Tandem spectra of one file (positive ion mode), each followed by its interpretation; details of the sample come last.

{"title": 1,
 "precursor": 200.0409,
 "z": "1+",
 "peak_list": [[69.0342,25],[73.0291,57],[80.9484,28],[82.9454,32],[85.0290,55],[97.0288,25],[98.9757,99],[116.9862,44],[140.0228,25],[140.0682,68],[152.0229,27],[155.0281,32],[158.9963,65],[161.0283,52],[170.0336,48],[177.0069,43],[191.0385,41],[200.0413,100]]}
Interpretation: No formula scored well. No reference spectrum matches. Retention time: 50 s.

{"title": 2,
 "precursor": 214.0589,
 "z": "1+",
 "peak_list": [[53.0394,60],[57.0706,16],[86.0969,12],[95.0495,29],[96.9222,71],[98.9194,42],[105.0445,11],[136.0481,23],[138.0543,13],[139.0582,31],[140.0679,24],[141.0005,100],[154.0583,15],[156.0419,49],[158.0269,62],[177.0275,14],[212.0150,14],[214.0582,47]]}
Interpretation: Composition C6H13KN3O3+; not identified further. This ion alone may not settle the call. Retention time: 54 s.

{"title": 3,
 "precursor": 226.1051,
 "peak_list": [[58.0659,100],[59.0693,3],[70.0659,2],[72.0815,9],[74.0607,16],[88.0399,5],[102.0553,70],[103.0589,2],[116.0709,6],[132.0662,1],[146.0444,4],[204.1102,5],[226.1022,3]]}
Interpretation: Low-mass fragments fit 116.0709 C5H10NO2+, 102.0553 C4H8NO2+, 74.0607 C3H8NO+, 72.0815 C4H10N+. No formula scored well. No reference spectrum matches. Retention time: 61 s.

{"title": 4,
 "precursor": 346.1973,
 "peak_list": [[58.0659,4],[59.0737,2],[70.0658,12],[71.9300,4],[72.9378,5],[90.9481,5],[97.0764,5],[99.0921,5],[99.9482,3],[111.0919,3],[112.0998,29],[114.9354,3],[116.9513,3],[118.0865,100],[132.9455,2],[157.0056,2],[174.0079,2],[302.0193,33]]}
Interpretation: Tentative composition C15H28N3O6+. Retention time: 69 s.
Peak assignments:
  118.0865 = C5H12NO2+
  99.0921 = C5H11N2+
  97.0764 = C5H9N2+
  70.0658 = C4H8N+

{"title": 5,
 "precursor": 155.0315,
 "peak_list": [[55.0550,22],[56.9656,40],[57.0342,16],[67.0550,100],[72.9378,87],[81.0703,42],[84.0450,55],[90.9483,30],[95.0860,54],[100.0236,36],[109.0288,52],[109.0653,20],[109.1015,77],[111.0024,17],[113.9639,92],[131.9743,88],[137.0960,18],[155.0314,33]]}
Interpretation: Tentatively Glutaric acid, O=C(O)CCCC(=O)O (C5H8O4, [M+Na]+). Much of the strong signal is not assigned to this ion. Retention time: 82 s.

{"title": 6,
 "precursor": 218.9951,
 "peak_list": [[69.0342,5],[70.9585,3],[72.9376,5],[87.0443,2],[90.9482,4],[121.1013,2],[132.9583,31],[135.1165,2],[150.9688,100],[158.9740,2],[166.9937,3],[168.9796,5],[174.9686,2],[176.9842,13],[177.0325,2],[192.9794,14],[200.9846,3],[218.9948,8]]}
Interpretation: Likely inorganic or metal-containing ion. Retention time: 119 s.

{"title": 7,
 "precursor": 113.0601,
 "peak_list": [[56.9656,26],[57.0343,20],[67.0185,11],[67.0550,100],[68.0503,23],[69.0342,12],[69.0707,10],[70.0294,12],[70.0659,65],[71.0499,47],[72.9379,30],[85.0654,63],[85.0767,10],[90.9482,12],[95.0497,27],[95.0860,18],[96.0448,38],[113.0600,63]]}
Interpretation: Precursor loses H2O to 95.0497, CO to 85.0654, C2H2O to 71.0499, CH2O2 to 67.0550. Low-mass fragments fit 95.0497 C6H7O+, 85.0654 C5H9O+, 71.0499 C4H7O+, 70.0294 C3H4NO+, 69.0707 C5H9+, 69.0342 C4H5O+, 67.0550 C5H7+, 67.0185 C4H3O+. No formula scored well. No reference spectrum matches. Retention time: 163 s.

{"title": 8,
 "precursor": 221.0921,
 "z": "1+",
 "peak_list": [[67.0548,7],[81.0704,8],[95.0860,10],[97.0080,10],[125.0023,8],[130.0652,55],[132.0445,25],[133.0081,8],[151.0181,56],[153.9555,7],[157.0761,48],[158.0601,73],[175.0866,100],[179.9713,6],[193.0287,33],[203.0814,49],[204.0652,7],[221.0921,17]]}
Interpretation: Ion C11H13N2O3+, likely [M+H]+ of C11H12N2O3; structure open. Retention time: 172 s.
Peak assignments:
  221.0921 = C11H13N2O3+ precursor
  203.0814 = C11H11N2O2+ loss of H2O
  175.0866 = C10H11N2O+ loss of CH2O2
  158.0601 = C10H8NO+ loss of CH5NO2
  157.0761 = C10H9N2+ loss of CH2O2 + H2O
  132.0445 = C8H6NO+ loss of C3H7NO2
  130.0652 = C9H8N+ loss of C2H5NO3
  95.0860 = C7H11+
  81.0704 = C6H9+
  67.0548 = C5H7+
Chance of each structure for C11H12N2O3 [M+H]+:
  0.42 Oxindolylalanine, NC(CC1C(=O)Nc2ccccc21)C(=O)O
  0.04 O=C(O)C1CC2c3ccccc3NOC2N1
  0.04 2-(3-amino-2-oxo-3,4-dihydro-1H-quinolin-4-yl)acetic acid, NC1C(=O)Nc2ccccc2C1CC(=O)O
  0.03 O=C(O)C1CC2(O)c3ccccc3NC2N1
  0.47 not listed

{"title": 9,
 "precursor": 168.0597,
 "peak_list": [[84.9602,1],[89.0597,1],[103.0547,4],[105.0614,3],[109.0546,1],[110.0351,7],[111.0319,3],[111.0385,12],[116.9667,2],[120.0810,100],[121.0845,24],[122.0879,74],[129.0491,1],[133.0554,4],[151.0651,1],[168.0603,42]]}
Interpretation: Tentative composition C6H7N4O2+. The selected precursor is its M+1 isotope peak. Retention time: 284 s.

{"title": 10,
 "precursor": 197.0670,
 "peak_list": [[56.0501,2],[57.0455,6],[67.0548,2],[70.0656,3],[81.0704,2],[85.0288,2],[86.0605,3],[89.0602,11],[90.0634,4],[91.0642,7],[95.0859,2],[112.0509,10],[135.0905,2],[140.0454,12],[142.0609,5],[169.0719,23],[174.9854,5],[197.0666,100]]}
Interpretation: Ion C7H9N4O3+, likely [M+H]+ of C7H8N4O3; structure open. Retention time: 290 s.
Peak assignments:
  197.0666 = C7H9N4O3+ precursor
  169.0719 = C6H9N4O2+ loss of CO
  142.0609 = C5H8N3O2+ loss of C2HNO
  140.0454 = C5H6N3O2+ loss of C2H3NO
  112.0509 = C4H6N3O+ loss of C3H3NO2
  86.0605 = C4H8NO+
  85.0288 = C4H5O2+
  70.0656 = C4H8N+
  67.0548 = C5H7+
  57.0455 = C2H5N2+
  56.0501 = C3H6N+
Chance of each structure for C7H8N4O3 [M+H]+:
  0.33 1,3-dimethyluric acid, Cn1c(=O)c2[nH]c(=O)[nH]c2n(C)c1=O
  0.09 1,9-dimethyluric acid, Cn1c(=O)[nH]c2c([nH]c(=O)n2C)c1=O
  0.03 1,7-dimethyluric acid, Cn1c(=O)[nH]c2[nH]c(=O)n(C)c2c1=O
  0.03 3,9-dimethyl-4H-purine-2,6,8-trione, CN1C(=O)N=C2C(=O)NC(=O)N(C)C21
  0.52 not listed

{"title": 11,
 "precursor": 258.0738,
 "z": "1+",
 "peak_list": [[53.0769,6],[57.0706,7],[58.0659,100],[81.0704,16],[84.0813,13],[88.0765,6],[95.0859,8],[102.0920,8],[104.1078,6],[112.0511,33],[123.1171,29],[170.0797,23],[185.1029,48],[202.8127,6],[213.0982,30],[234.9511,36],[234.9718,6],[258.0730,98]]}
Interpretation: Low-mass fragments fit 112.0511 C4H6N3O+, 104.1078 C5H14NO+, 102.0920 C5H12NO+, 95.0859 C7H11+, 88.0765 C4H10NO+, 84.0813 C5H10N+, 81.0704 C6H9+, 57.0706 C4H9+. No formula scored well. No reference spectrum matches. Retention time: 293 s.

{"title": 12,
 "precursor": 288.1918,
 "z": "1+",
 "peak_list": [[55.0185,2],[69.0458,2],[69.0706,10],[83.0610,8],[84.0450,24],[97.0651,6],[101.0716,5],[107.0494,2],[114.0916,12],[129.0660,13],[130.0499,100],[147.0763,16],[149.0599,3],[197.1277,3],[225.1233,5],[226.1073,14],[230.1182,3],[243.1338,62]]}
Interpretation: Precursor loses C2H7N to 243.1338. Low-mass fragments fit 130.0499 C5H8NO3+, 129.0660 C5H9N2O2+, 114.0916 C6H12NO+, 101.0716 C4H9N2O+, 97.0651 C6H9O+, 84.0450 C4H6NO+, 83.0610 C4H7N2+, 69.0706 C5H9+. No formula scored well. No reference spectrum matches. Retention time: 317 s.

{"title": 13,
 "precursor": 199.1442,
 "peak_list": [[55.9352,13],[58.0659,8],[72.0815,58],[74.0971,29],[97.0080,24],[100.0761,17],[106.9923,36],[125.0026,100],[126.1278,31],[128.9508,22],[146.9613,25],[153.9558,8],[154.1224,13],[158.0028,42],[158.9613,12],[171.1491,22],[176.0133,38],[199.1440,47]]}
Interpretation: Tentative composition C10H19N2O2+. Much of the strong signal is not assigned to this ion. Retention time: 320 s.

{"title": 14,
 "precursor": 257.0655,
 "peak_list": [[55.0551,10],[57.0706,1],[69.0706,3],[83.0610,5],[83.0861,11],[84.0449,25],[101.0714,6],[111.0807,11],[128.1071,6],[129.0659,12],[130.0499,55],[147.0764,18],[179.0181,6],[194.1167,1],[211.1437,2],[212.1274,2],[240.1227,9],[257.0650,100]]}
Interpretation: Precursor loses C6H6 to 179.0181. Low-mass fragments fit 111.0807 C7H11O+, 101.0714 C4H9N2O+, 84.0449 C4H6NO+, 83.0861 C6H11+, 83.0610 C4H7N2+. No formula scored well. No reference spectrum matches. Retention time: 328 s.

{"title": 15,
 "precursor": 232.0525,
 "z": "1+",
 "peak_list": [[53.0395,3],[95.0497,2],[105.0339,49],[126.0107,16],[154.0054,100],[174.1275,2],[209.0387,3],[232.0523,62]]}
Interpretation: [M+H]+ of C13H10ClNO; a weak lead is 2-Amino-5-chlorobenzophenone, Nc1ccc(Cl)cc1C(=O)c1ccccc1 or something close to it. Class: Benzene and substituted derivatives. Retention time: 334 s.
Peak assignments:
  232.0523 = C13H11ClNO+ precursor
  154.0054 = C7H5ClNO+ loss of C6H6
  126.0107 = C6H5ClN+
  105.0339 = C7H5O+
Chance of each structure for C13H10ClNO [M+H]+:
  0.45 2-Amino-5-chlorobenzophenone, Nc1ccc(Cl)cc1C(=O)c1ccccc1
  0.04 (2-amino-4-chlorophenyl)-phenylmethanone, Nc1cc(Cl)ccc1C(=O)c1ccccc1
  0.51 not listed

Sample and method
Source: Homo sapiens
Study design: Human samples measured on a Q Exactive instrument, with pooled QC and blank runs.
Method: Q Exactive
Data set: data grenoble-08-06-2020-blabla
Tags: chu
